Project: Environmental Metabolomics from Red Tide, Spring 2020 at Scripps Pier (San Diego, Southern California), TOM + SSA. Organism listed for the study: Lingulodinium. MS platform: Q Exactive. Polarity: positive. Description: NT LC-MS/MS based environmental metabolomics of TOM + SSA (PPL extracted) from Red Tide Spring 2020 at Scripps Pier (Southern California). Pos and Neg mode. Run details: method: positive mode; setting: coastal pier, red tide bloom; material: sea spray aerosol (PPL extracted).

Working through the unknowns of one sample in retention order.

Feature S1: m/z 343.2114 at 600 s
strong (>30%): 195.102 [C11H15O3+ (loss of C7H16O3)] 209.117 [C12H17O3+ (loss of C6H14O3)] 227.128 [C12H19O4+ (loss of C6H12O2)] 237.112
medium (5-30%): 83.050 [C5H7O+] 121.102 [C9H13+] 149.096 [C10H13O+ (loss of C8H18O5)] 155.070 [C8H11O3+ (loss of C10H20O3)] 167.107 [C10H15O2+ (loss of C8H16O4)] 177.091 [C11H13O2+ (loss of C7H18O4)] 181.122 [C11H17O2+ (loss of C7H14O4)] 211.133 [C12H19O3+ (loss of C6H12O3)] 255.123 [C13H19O5+ (loss of C5H12O)] 269.138 [C14H21O5+ (loss of C4H10O)]
ID: Likely formula C18H30O6 ([M+H]+, ion C18H31O6+).

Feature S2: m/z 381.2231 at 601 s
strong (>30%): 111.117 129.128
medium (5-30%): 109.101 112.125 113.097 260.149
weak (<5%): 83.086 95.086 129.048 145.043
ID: Fragments with one fitting formula: 129.128 C8H17O+, 113.097 C7H13O+, 111.117 C8H15+, 109.101 C8H13+.

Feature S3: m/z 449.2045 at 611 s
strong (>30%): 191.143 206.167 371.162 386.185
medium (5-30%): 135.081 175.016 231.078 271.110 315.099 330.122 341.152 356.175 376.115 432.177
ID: Fragments with one fitting formula: 135.081 C9H11O+. Tentative formulas, best first: C24H30N2NaO5+ (88% of fragment height).

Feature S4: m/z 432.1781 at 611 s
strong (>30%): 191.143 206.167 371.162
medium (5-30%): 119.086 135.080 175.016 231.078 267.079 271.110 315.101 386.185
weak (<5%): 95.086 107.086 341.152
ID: Tentative formulas, best first: C19H31NO8P+ (89% of fragment height). If C19H31NO8P+: assigned ions: 371.162 C18H28O6P+, 341.152 C17H26O5P+, 315.101 C14H20O6P+, 271.110 C13H20O4P+, 267.079 C13H16O4P+, 191.143 C13H19O+, 175.016 C6H8O4P+, 135.080 C9H11O+, 119.086 C9H11+, 107.086 C8H11+, 95.086 C7H11+.

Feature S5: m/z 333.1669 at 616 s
strong (>30%): 233.078 [C11H14NaO4+ (loss of C6H12O)] 248.102 [C12H17NaO4+•] 333.168 [C17H26NaO5+ precursor]
medium (5-30%): 95.086 [C7H11+] 105.034 [C7H5O+] 109.102 [C8H13+] 143.071 [C7H11O3+ (loss of C10H15NaO2)] 175.073 [C9H12NaO2+ (loss of C8H14O3)]
weak (<5%): 81.071 [C6H9+] 93.070 [C7H9+] 107.086 121.102 [C9H13+] 128.954 147.117
ID: Tentative composition C17H26NaO5+. Another ion of the same compound would help confirm this.

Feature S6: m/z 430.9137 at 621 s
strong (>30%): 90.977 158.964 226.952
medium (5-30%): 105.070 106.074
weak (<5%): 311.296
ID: Probably not a sample metabolite as such: salt cluster ion, C6H6O12Na7+.

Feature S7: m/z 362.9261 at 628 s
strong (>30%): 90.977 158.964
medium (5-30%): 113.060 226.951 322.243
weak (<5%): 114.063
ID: Reads as inorganic or metal-containing ion.

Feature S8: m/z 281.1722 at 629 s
strong (>30%): 81.071 [C6H9+] 109.102 [C8H13+ (loss of C6H13NaO4)] 281.172 [C14H26NaO4+ precursor]
medium (5-30%): 83.086 [C6H11+ (loss of C8H15NaO4)] 93.070 [C7H9+ (loss of C7H17NaO4)] 95.086 [C7H11+ (loss of C7H15NaO4)] 105.070 [C8H9+ (loss of C6H17NaO4)] 107.086 [C8H11+ (loss of C6H15NaO4)] 123.117 [C9H15+ (loss of C5H11NaO4)] 125.096 [C8H13O+ (loss of C6H13NaO3)] 133.101 [C10H13+ (loss of C4H13NaO4)] 137.133 [C10H17+ (loss of C4H9NaO4)] 245.226 263.237
ID: Likely formula C14H26O4 ([M+Na]+, ion C14H26NaO4+).

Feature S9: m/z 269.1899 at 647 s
strong (>30%): 81.071 [C6H9+ (loss of C13H16O)] 83.050 [C5H7O+ (loss of C14H18)] 83.086 [C6H11+ (loss of C13H14O)] 95.086 [C7H11+ (loss of C12H14O)] 97.102 [C7H13+ (loss of C12H12O)] 107.086 [C8H11+ (loss of C11H14O)] 109.101 [C8H13+ (loss of C11H12O)] 121.101 [C9H13+ (loss of C10H12O)] 149.096 [C10H13O+ (loss of C9H12)] 171.081 [C12H11O+ (loss of C7H14)] 195.102 213.127 [C15H17O+ (loss of C4H8)] 227.143 [C16H19O+ (loss of C3H6)] 269.189 [C19H25O+ precursor]
ID: Ion formula C19H25O+; adduct and structure open. A better scan would help confirm this.

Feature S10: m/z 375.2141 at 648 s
strong (>30%): 275.125 [C14H20NaO4+ (loss of C6H12O)] 290.149 [C15H23NaO4+•] 375.213 [C20H32NaO5+ precursor]
weak (<5%): 175.073 [C9H12NaO2+]
ID: Likely formula C20H32O5 ([M+Na]+, ion C20H32NaO5+).
Ranked candidates for C20H32O5 [M+Na]+: 35% Thromboxane A2, CCCCCC(O)C=CC1OC2CC(O2)C1CC=CCCCC(=O)O; 65% not listed

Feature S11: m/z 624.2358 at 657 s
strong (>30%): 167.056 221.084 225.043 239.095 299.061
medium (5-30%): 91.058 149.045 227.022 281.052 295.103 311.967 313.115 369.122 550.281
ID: Reads as siloxane background ion.

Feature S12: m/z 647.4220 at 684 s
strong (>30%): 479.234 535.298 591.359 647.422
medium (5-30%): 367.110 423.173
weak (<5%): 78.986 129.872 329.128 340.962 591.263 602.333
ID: Tentative formulas, best first: C30H63O14+ (77% of fragment height). The first would be C30H62O14 as [M+H]+. If C30H63O14+: main product ions: 591.359 C26H55O14+, 535.298 C22H47O14+, 479.234 C18H39O14+, 423.173 C14H31O14+, 367.110 C10H23O14+.

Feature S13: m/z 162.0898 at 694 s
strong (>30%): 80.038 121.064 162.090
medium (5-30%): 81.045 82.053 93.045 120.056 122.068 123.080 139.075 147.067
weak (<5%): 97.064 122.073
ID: Fragments with one fitting formula: 147.067 C7H7N4+, 120.056 C6H6N3+, 93.045 C5H5N2+.

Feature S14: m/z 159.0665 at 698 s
strong (>30%): 136.051 159.067 [C8H7N4+ precursor]
medium (5-30%): 77.014 [C4HN2+ (loss of C4H6N2)] 91.030 [C5H3N2+ (loss of C3H4N2)] 109.040 118.040 [C6H4N3+ (loss of C2H3N)] 132.056 [C7H6N3+ (loss of HCN)] 150.066
weak (<5%): 100.076 103.095 105.045 [C6H5N2+ (loss of C2H2N2)] 107.061 113.060 133.051 [C6H5N4+ (loss of C2H2)]
ID: Ion formula C8H7N4+; adduct and structure open.

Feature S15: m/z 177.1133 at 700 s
strong (>30%): 95.061 [C5H7N2+ (loss of C4H6N2)] 122.072 [C6H8N3+ (loss of C3H5N)] 136.086 177.113 [C9H13N4+ precursor]
medium (5-30%): 81.045 [C4H5N2+ (loss of C5H8N2)] 82.053 83.061 [C4H7N2+ (loss of C5H6N2)] 96.069 97.077 [C5H9N2+ (loss of C4H4N2)] 109.077 [C6H9N2+ (loss of C3H4N2)] 134.071 [C7H8N3+ (loss of C2H5N)] 135.067 [C6H7N4+ (loss of C3H6)] 135.076 150.103 [C8H12N3+ (loss of HCN)]
ID: Ion formula C9H13N4+; adduct and structure open.

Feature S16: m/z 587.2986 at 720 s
strong (>30%): 235.079 [C13H15O2S+] 291.141 [C17H23O2S+] 387.085 [C17H24O4PS2+]
medium (5-30%): 179.016 [C9H7O2S+] 267.105 323.168 331.023 [C13H16O4PS2+] 365.215
weak (<5%): 263.147 291.195 303.029 359.089 363.010 419.112 [C18H28O5PS2+ (loss of C12H24)]
ID: Tentative composition C30H52O5PS2+.

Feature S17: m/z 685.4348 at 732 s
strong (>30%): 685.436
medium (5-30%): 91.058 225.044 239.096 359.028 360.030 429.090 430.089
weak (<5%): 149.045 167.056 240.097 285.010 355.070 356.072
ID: Tentative composition C42H63NaO4P+. Another ion of the same compound would help confirm this.

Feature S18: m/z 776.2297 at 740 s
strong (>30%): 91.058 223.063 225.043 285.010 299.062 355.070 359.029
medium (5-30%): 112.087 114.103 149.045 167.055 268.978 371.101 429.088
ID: Fragments with one fitting formula: 149.045 C5H9O5+, 114.103 C5H12N3+, 112.087 C5H10N3+.

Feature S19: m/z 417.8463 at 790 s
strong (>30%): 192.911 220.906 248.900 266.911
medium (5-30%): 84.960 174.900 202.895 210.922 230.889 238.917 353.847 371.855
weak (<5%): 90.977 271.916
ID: Reads as inorganic or metal-containing ion.
